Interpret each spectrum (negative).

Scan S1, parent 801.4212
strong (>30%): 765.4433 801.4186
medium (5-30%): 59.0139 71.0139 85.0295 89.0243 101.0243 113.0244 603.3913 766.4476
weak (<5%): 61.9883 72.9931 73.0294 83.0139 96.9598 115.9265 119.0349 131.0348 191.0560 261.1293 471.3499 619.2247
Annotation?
Tentatively Ilexoside D, CC1CCC2(C(=O)O)CCC3(C)C(=CCC4C5(C)CCC(OC6OCC(O)C(O)C6OC6OC(CO)C(O)C(O)C6O)C(C)(C)C5CCC43C)C2C1(C)O or a related isomer (C41H66O13, [M+Cl]-). Collision energy 27.5.
Chance of each structure for C41H66O13 [M+Cl]-: Ilexoside D, CC1CCC2(C(=O)O)CCC3(C)C(=CCC4C5(C)CCC(OC6OCC(O)C(O)C6OC6OC(CO)C(O)C(O)C6O)C(C)(C)C5CCC43C)C2C1(C)O: 0.10 | Cauloside C, CC1(C)CCC2(C(=O)O)CCC3(C)C(=CCC4C5(C)CCC(OC6OCC(O)C(O)C6OC6OC(CO)C(O)C(O)C6O)C(C)(CO)C5CCC43C)C2C1: 0.10 | something else: 0.80

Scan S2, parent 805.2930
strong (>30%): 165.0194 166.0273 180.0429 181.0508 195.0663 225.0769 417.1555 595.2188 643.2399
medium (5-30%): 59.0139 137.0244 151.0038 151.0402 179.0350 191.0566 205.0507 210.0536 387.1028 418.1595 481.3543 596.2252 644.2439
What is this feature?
Assigned ions: 195.0663 C10H11O4-, 165.0194 C8H5O4-. Tentatively COc1cc(C(O)C(CO)Oc2c(OC)cc(C3OCC4C(c5cc(OC)c(OC6OC(CO)C(O)C(O)C6O)c(OC)c5)OCC34)cc2OC)cc(OC)c1O or a related isomer (C39H50O18, [M-H]-). Class: Lignan glycosides. Collision energy 27.5.

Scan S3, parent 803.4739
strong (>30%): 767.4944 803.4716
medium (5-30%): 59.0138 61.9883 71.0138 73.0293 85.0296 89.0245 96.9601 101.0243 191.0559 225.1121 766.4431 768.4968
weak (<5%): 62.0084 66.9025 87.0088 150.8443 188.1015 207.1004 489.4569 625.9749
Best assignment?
Low-mass fragments fit 101.0243 C4H5O3-, 89.0245 C3H5O3-, 87.0088 C3H3O3-, 85.0296 C4H5O2-, 73.0293 C3H5O2-, 71.0138 C3H3O2-, 59.0138 C2H3O2-. Collision energy 27.5.

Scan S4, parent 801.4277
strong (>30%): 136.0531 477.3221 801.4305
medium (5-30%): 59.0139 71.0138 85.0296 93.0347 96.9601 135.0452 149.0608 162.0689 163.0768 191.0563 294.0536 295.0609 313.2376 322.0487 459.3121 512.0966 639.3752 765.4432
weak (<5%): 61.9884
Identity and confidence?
Peaks explained: 477.3221 C28H45O6-, 191.0563 C7H11O6-. Best ion formula, uncertain: C40H65O16-. Collision energy 27.5.

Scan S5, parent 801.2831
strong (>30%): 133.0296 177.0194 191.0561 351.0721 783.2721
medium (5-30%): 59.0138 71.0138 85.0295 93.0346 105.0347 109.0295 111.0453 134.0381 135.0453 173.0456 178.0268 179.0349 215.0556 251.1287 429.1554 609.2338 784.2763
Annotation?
Low-mass fragments fit 111.0453 C6H7O2-, 109.0295 C6H5O2-, 93.0346 C6H5O-, 85.0295 C4H5O2-, 71.0138 C3H3O2-, 59.0138 C2H3O2-. Often a marker: 93.0346 (phenolate); isomers are possible. Collision energy 27.5.

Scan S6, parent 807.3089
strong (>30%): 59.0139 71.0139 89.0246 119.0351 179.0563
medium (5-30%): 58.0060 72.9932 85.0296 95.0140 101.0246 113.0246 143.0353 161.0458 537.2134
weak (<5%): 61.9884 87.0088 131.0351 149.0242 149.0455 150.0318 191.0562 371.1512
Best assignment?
Best ion formula, uncertain: C39H51O18-. This spectrum alone may not be enough to confirm it. Collision energy 27.5.

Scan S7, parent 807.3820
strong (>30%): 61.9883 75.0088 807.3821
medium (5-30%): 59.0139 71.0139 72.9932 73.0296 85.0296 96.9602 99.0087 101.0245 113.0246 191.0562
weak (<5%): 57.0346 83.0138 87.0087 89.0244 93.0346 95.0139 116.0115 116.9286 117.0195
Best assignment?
Low-mass fragments fit 113.0246 C5H5O3-, 101.0245 C4H5O3-, 85.0296 C4H5O2-, 75.0088 C2H3O3-, 73.0296 C3H5O2-, 72.9932 C2HO3-, 71.0139 C3H3O2-, 59.0139 C2H3O2-. Often a marker: 113.0246 (hexuronic acid or hexose fragment); isomers are possible. Collision energy 27.5.

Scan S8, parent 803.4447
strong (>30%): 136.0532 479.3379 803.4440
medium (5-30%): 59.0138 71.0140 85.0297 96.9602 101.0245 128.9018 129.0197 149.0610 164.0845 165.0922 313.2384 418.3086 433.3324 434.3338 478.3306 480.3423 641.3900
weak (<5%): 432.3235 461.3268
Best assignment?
Low-mass fragments fit 129.0197 C5H5O4-, 101.0245 C4H5O3-, 85.0297 C4H5O2-, 71.0140 C3H3O2-, 59.0138 C2H3O2-. Collision energy 27.5.

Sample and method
Study organism: Ilex latifolia
Acquired on: Q Exactive
Title: Reference metabolome of Ilex latifolia, several tissues, redundant spectra removed
